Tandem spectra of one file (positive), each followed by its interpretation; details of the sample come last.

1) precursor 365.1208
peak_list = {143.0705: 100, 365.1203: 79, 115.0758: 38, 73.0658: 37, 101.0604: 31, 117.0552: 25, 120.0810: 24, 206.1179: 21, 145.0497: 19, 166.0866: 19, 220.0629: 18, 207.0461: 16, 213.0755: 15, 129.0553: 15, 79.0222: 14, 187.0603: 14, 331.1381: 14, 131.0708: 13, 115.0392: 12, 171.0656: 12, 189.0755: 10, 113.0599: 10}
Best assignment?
Small ions: 131.0708 C6H11O3+, 129.0553 C6H9O3+, 120.0810 C8H10N+, 117.0552 C5H9O3+, 115.0758 C6H11O2+, 115.0392 C5H7O3+, 113.0599 C6H9O2+, 101.0604 C5H9O2+. Retention time: 4.2 min.

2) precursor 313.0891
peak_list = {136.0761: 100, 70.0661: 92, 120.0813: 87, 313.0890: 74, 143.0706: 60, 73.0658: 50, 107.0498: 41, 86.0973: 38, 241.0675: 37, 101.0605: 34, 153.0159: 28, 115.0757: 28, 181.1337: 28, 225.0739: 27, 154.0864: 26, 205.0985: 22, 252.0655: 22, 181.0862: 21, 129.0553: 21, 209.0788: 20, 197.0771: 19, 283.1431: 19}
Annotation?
Small ions: 129.0553 C6H9O3+, 115.0757 C6H11O2+, 107.0498 C7H7O+, 101.0605 C5H9O2+, 86.0973 C5H12N+. Retention time: 4.2 min.

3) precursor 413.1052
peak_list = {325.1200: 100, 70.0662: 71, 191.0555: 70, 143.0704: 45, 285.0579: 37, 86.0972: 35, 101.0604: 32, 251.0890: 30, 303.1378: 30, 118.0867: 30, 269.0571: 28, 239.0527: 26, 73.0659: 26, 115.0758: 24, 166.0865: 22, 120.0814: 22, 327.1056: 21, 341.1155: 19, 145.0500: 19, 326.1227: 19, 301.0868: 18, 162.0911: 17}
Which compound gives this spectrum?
Precursor loses C3H2O3 to 327.1056. Small ions: 120.0814 C8H10N+, 118.0867 C5H12NO2+, 115.0758 C6H11O2+, 101.0604 C5H9O2+, 86.0972 C5H12N+. Retention time: 4.2 min.

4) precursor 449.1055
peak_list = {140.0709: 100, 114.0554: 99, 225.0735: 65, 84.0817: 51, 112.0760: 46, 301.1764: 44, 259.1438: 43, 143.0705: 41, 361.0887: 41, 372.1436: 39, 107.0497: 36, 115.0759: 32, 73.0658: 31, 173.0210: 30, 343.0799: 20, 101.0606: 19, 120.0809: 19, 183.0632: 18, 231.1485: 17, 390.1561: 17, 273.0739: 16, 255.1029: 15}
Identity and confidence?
Precursor loses C6H8O6 to 273.0739. Small ions: 140.0709 C7H10NO2+, 120.0809 C8H10N+, 115.0759 C6H11O2+, 114.0554 C5H8NO2+, 112.0760 C6H10NO+, 107.0497 C7H7O+, 101.0606 C5H9O2+, 84.0817 C5H10N+. Tentative formulas, best first: C17H25N2O8S2+ 0.10. Retention time: 4.2 min.

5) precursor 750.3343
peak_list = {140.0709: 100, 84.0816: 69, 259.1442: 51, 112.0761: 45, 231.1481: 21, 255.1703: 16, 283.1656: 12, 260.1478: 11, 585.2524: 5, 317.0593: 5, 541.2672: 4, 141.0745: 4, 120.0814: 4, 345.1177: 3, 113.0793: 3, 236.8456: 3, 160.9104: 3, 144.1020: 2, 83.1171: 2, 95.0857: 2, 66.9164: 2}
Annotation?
Small ions: 140.0709 C7H10NO2+, 112.0761 C6H10NO+, 84.0816 C5H10N+. Retention time: 4.2 min.

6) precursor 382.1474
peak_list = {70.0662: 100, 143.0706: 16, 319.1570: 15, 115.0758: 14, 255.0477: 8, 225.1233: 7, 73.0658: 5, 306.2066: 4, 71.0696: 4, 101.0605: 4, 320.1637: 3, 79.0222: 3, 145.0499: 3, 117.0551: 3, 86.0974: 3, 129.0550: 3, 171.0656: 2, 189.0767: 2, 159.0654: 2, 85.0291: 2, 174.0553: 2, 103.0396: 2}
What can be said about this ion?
Small ions: 115.0758 C6H11O2+. Retention time: 4.2 min.

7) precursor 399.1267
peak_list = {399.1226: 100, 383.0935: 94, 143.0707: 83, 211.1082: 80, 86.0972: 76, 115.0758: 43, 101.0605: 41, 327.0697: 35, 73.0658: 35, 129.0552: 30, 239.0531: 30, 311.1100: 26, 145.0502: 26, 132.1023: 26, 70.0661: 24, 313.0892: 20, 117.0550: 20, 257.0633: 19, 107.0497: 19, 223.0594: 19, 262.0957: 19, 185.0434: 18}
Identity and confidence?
Small ions: 145.0502 C6H9O4+, 132.1023 C6H14NO2+, 129.0552 C6H9O3+, 117.0550 C5H9O3+, 115.0758 C6H11O2+, 107.0497 C7H7O+, 101.0605 C5H9O2+, 86.0972 C5H12N+. Retention time: 4.2 min.

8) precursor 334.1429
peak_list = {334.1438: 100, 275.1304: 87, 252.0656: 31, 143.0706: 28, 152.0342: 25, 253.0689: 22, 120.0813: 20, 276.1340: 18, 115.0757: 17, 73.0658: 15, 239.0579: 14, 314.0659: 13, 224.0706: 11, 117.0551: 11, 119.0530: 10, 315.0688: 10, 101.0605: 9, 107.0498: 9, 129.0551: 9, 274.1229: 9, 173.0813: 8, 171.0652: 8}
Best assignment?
Precursor loses C2H4O2 to 274.1229. Tentative formulas, best first: C21H20NO3+ 0.80. If C21H20NO3+: main product ions: 274.1229 C19H16NO+, 252.0656 C15H10NO3+, 224.0706 C14H10NO2+, 152.0342 C7H6NO3+, 129.0551 C6H9O3+, 120.0813 C8H10N+, 117.0551 C5H9O3+, 115.0757 C6H11O2+, 107.0498 C7H7O+, 101.0605 C5H9O2+, 73.0658 C4H9O+. Retention time: 4.2 min.

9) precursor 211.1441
peak_list = {211.1443: (100, "C11H19N2O2+ precursor"), 86.0972: (49, "C5H12N+"), 70.0661: (15, "C4H8N+"), 185.1651: 13, 121.0846: 10, 72.0817: (10, "C4H10N+"), 140.1436: (9, "C9H18N+"), 183.1494: (7, "C10H19N2O+"), 98.0607: (7, "C5H8NO+"), 120.0812: (7, "C8H10N+"), 168.1384: (5, "C10H18NO+"), 167.0899: 4, 194.1178: (3, "C11H16NO2+"), 166.0862: (3, "C9H12NO2+"), 114.0917: (2, "C6H12NO+"), 87.1005: 2, 166.1225: 2, 209.1291: 2, 122.0881: 1, 83.0499: 1, 163.0948: 1, 168.0913: 1}
What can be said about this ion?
[M+H]+ of C11H18N2O2; probably Cyclo(proline-leucine), CC(C)CC1NC(=O)C2CCCN2C1=O or a near isomer. (p = 0.80). Retention time: 4.2 min.
Chance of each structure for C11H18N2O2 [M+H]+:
  0.44 Cyclo(proline-leucine), CC(C)CC1NC(=O)C2CCCN2C1=O
  0.06 CC(C)CC1C(=O)NC2CCCN2C1=O
  0.50 none of these

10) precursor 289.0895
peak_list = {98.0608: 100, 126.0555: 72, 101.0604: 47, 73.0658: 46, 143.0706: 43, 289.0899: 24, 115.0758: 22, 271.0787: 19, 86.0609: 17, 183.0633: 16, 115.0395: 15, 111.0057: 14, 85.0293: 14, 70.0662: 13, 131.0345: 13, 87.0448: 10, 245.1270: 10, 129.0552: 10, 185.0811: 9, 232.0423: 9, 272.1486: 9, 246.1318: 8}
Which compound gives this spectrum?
Small ions: 131.0345 C5H7O4+, 129.0552 C6H9O3+, 126.0555 C6H8NO2+, 115.0758 C6H11O2+, 115.0395 C5H7O3+, 101.0604 C5H9O2+, 98.0608 C5H8NO+, 87.0448 C4H7O2+, 86.0609 C4H8NO+, 85.0293 C4H5O2+. Retention time: 4.3 min.

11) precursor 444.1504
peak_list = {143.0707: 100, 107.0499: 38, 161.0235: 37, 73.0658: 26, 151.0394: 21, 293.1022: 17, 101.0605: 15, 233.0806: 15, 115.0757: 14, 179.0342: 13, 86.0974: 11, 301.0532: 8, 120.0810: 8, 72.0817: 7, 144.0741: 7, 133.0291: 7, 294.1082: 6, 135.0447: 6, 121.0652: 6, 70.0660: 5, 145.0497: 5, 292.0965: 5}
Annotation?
Tentative formulas, best first: C19H26NO11+ 0.64. If C19H26NO11+: peaks explained: 293.1022 C15H17O6+, 292.0965 C18H14NO3+, 233.0806 C13H13O4+, 179.0342 C9H7O4+, 161.0235 C9H5O3+, 151.0394 C8H7O3+, 145.0497 C6H9O4+, 135.0447 C8H7O2+, 133.0291 C8H5O2+, 121.0652 C8H9O+, 115.0757 C6H11O2+, 107.0499 C7H7O+, 101.0605 C5H9O2+, 73.0658 C4H9O+. Retention time: 4.3 min.

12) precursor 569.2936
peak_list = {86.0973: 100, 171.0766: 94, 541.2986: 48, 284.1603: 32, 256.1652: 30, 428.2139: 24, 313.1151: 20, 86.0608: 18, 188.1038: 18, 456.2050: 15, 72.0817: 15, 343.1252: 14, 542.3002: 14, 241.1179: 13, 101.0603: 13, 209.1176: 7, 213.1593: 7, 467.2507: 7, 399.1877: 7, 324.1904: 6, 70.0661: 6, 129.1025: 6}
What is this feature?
Small ions: 171.0766 C7H11N2O3+, 129.1025 C6H13N2O+, 101.0603 C5H9O2+, 86.0973 C5H12N+, 86.0608 C4H8NO+, 72.0817 C4H10N+. Retention time: 4.3 min.

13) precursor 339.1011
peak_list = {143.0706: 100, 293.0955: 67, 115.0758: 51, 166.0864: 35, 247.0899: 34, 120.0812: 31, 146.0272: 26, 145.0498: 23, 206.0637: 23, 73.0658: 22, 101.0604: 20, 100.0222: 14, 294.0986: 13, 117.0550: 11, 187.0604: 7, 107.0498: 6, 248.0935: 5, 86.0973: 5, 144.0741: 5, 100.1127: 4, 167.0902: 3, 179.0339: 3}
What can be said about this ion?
Tentative formulas, best first: C15H19N2O5S+ 0.65. The first would be C15H18N2O5S as [M+H]+. If C15H19N2O5S+: fragment formulas: 293.0955 C14H17N2O3S+, 247.0899 C13H15N2OS+, 206.0637 C11H12NOS+, 187.0604 C8H11O5+, 166.0864 C9H12NO2+, 146.0272 C5H8NO2S+, 145.0498 C6H9O4+, 120.0812 C8H10N+, 117.0550 C5H9O3+, 115.0758 C6H11O2+, 107.0498 C7H7O+, 101.0604 C5H9O2+, 100.0222 C4H6NS+, 86.0973 C5H12N+, 73.0658 C4H9O+. Retention time: 4.3 min.

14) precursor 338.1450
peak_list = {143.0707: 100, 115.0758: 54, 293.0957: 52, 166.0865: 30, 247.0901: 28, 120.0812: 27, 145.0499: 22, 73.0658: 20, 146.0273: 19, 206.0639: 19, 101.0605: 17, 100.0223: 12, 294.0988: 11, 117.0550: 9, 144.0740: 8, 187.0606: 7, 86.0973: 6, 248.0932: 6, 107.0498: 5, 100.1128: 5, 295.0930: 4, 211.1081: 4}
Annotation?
Small ions: 120.0812 C8H10N+, 117.0550 C5H9O3+, 115.0758 C6H11O2+, 107.0498 C7H7O+, 101.0605 C5H9O2+, 86.0973 C5H12N+. Retention time: 4.3 min.

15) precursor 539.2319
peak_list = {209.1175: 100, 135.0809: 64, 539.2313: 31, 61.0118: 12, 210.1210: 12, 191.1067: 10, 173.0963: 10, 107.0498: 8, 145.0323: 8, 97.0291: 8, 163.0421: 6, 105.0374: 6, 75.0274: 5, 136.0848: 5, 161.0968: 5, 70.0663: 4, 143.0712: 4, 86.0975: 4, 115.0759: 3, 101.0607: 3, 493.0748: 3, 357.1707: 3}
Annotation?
Small ions: 135.0809 C9H11O+, 107.0498 C7H7O+, 97.0291 C5H5O2+. Retention time: 4.3 min.

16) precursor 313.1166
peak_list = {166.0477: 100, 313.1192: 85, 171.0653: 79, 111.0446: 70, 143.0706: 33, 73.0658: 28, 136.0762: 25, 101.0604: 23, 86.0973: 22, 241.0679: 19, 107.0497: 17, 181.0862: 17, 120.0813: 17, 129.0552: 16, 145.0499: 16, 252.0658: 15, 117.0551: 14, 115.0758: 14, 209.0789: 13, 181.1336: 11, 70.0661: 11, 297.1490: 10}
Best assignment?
Small ions: 136.0762 C8H10NO+, 129.0552 C6H9O3+, 120.0813 C8H10N+, 117.0551 C5H9O3+, 115.0758 C6H11O2+, 111.0446 C6H7O2+, 107.0497 C7H7O+, 101.0604 C5H9O2+, 86.0973 C5H12N+, 70.0661 C4H8N+. Retention time: 4.3 min.

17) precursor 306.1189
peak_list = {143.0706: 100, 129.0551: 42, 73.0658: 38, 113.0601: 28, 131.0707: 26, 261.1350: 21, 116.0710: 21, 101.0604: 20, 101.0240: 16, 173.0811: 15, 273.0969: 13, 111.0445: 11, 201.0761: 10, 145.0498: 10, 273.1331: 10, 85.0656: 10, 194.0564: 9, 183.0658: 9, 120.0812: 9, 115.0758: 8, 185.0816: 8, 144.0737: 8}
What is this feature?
Small ions: 131.0707 C6H11O3+, 129.0551 C6H9O3+, 116.0710 C5H10NO2+, 115.0758 C6H11O2+, 113.0601 C6H9O2+, 111.0445 C6H7O2+, 101.0604 C5H9O2+, 101.0240 C4H5O3+, 85.0656 C5H9O+. Retention time: 4.3 min.

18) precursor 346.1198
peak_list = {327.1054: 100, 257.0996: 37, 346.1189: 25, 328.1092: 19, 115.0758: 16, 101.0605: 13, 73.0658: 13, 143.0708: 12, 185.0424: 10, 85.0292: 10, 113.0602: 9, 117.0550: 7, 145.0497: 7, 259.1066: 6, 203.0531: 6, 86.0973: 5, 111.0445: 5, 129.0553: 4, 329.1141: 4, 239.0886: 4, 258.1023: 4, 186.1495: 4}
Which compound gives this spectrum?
Small ions: 117.0550 C5H9O3+, 115.0758 C6H11O2+, 113.0602 C6H9O2+, 111.0445 C6H7O2+, 101.0605 C5H9O2+, 86.0973 C5H12N+, 85.0292 C4H5O2+. Retention time: 4.3 min.

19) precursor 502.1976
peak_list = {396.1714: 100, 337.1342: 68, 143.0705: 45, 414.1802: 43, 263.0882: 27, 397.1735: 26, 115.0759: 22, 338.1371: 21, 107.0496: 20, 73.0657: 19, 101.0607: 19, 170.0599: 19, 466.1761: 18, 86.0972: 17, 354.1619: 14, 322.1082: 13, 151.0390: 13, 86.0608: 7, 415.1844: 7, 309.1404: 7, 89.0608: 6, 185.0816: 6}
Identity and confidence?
Small ions: 115.0759 C6H11O2+, 107.0496 C7H7O+, 101.0607 C5H9O2+, 86.0972 C5H12N+, 86.0608 C4H8NO+, 73.0657 C4H9O+. Retention time: 4.3 min.

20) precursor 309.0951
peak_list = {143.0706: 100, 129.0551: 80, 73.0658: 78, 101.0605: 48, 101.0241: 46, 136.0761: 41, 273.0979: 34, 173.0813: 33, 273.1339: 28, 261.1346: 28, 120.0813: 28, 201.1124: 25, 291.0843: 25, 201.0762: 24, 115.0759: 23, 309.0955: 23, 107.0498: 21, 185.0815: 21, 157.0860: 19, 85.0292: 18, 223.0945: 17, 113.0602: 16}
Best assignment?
Precursor loses C3H2O3 to 223.0945. Small ions: 136.0761 C8H10NO+, 129.0551 C6H9O3+, 120.0813 C8H10N+, 115.0759 C6H11O2+, 113.0602 C6H9O2+, 107.0498 C7H7O+, 101.0605 C5H9O2+, 101.0241 C4H5O3+, 85.0292 C4H5O2+. Retention time: 4.3 min.

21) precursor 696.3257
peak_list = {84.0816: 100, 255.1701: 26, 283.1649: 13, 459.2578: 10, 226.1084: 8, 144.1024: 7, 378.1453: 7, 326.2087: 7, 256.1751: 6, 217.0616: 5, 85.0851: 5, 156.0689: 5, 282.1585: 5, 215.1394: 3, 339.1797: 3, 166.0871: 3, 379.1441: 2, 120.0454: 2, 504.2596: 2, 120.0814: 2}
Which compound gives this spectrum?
Small ions: 144.1024 C7H14NO2+, 84.0816 C5H10N+. Tentative formulas, best first: C38H47N3NaO8+ 0.15. Retention time: 4.4 min.

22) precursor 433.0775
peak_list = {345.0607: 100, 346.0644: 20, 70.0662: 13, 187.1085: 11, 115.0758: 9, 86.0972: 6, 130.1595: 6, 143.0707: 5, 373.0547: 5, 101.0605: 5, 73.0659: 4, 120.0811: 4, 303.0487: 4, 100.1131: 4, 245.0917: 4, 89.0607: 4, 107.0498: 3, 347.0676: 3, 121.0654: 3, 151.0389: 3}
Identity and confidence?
Small ions: 130.1595 C8H20N+, 115.0758 C6H11O2+, 86.0972 C5H12N+. Tentative formulas, best first: C12H23N2O11P2+ 0.15. Retention time: 4.4 min.

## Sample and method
Organism: Fusarium fujikuroi
MS platform: Q Exactive
Material: culture extract
Medium: high-nitrogen ICI medium (60 mM NH4NO3)
Treatment: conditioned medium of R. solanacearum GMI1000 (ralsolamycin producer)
Project: Fusarium
